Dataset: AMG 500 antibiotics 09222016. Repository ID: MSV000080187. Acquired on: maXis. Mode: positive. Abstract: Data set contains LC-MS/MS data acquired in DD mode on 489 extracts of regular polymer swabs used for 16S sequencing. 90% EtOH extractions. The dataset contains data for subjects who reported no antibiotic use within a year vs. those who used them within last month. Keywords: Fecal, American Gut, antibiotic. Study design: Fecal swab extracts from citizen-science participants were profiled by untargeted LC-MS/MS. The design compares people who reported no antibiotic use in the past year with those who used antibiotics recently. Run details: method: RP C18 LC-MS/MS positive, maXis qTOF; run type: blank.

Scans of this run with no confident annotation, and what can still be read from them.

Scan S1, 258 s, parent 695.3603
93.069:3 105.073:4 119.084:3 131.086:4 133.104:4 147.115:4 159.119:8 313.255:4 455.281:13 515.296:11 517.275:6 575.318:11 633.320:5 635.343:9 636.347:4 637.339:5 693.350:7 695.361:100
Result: Tentative composition C36H55O13+. A better scan would help confirm this.

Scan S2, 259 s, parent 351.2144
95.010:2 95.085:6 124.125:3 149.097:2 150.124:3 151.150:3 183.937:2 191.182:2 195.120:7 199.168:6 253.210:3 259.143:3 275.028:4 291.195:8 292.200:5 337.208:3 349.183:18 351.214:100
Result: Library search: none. No formula scored well. By mass alone: 149.097 C10H13O+.

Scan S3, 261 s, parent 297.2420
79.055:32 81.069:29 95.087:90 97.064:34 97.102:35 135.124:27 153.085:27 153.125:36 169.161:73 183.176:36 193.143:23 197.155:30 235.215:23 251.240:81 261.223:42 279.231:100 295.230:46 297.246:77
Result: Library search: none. No formula scored well. Mass differences fit H2O to 279.231. By mass alone: 97.102 C7H13+, 81.069 C6H9+, 79.055 C6H7+.

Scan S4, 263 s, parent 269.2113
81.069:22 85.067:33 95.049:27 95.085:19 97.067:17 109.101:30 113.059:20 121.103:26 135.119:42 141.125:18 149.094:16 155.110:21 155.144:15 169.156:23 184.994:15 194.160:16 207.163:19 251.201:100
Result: Ion formula C16H29O3+; adduct and structure open. Much of the strong signal is not assigned to this ion.

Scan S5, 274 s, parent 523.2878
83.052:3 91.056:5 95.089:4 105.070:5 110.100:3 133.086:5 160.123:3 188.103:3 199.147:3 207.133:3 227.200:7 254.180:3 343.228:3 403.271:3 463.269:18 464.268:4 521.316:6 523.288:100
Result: Tentative composition C26H44NaO9+.

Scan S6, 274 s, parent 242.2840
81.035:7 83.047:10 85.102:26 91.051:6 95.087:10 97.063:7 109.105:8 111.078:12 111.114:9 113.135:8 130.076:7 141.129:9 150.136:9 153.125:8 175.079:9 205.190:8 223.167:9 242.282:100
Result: Ion formula C16H36N+; adduct and structure open.

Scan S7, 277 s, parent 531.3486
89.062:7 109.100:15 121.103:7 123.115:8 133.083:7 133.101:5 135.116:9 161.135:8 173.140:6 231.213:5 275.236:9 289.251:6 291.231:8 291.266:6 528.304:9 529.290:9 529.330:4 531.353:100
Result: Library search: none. No formula scored well. By mass alone: 135.116 C10H15+, 133.101 C10H13+.

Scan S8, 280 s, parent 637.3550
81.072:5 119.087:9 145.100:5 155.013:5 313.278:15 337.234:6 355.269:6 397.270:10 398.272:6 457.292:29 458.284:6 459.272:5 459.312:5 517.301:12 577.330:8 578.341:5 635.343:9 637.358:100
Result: Tentative composition C32H54NaO11+.
Peak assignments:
- 337.234 C18H34NaO4+
- 397.270 C24H38NaO3+
- 457.292 C26H42NaO5+
- 459.272 C25H40NaO6+
- 459.312 C28H43O5+
- 578.341 C30H51NaO9+•
- 637.358 precursor

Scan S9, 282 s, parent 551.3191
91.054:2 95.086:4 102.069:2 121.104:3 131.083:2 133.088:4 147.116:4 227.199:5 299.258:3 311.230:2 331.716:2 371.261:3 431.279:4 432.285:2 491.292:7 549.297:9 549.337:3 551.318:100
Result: Tentative composition C28H48NaO9+.

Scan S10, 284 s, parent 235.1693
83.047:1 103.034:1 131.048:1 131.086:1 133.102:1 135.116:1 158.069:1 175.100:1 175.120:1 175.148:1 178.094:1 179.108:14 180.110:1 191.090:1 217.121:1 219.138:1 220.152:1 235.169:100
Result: Likely 3,5-Ditert-butyl-4-hydroxybenzaldehyde, CC(C)(C)c1cc(C=O)cc(C(C)(C)C)c1O (C15H22O2, [M+H]+). A better scan would help confirm this.
Ranked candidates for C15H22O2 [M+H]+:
- 3,5-Ditert-butyl-4-hydroxybenzaldehyde, CC(C)(C)c1cc(C=O)cc(C(C)(C)C)c1O (85%)
- 3,5-Di-tert-butylsalicylaldehyde, CC(C)(C)c1cc(C=O)c(O)c(C(C)(C)C)c1 (4%)
- not listed (11%)
Peak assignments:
- 131.086 C10H11+
- 135.116 C10H15+
- 175.148 C13H19+ (C2H4O2 lost)
- 179.108 C11H15O2+ (piece *c1cc(C=O)cc(C(C)(C)C)c1O)
- 219.138 C14H19O2+ (CH4 lost)
- 235.169 precursor

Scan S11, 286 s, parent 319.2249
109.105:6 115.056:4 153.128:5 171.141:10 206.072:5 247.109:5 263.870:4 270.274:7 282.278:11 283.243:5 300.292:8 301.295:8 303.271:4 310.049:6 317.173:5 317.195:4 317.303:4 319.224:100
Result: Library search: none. No formula scored well. By mass alone: 153.128 C10H17O+.

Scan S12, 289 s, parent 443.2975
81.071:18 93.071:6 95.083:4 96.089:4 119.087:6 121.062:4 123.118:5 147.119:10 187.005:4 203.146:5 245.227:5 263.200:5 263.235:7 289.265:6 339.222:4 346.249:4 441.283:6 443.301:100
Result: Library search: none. No formula scored well. Mass differences fit C6H12O6 to 263.235. By mass alone: 123.118 C9H15+.

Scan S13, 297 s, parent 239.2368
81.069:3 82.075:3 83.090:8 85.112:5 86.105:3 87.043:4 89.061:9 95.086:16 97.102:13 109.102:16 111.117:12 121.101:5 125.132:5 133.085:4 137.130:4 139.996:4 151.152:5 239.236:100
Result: C16H31O+; most likely C16H30O as [M+H]+. No structure assigned.

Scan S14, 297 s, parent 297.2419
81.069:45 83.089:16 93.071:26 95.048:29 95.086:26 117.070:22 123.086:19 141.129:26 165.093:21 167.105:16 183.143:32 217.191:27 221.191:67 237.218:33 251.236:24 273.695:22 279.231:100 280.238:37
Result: Ion formula C18H33O3+; adduct and structure open.

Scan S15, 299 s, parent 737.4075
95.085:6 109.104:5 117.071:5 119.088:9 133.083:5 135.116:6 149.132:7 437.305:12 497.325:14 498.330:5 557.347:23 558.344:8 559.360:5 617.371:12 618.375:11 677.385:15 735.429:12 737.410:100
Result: Tentative composition C39H61O13+. A better scan would help confirm this.
Peak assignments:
- 95.085 C7H11+
- 135.116 C10H15+
- 149.132 C11H17+
- 437.305 C29H41O3+
- 497.325 C31H45O5+
- 557.347 C33H49O7+
- 559.360 C33H51O7+
- 617.371 C35H53O9+
- 618.375 C35H54O9+•
- 677.385 C37H57O11+ (C2H4O2 lost)
- 737.410 precursor
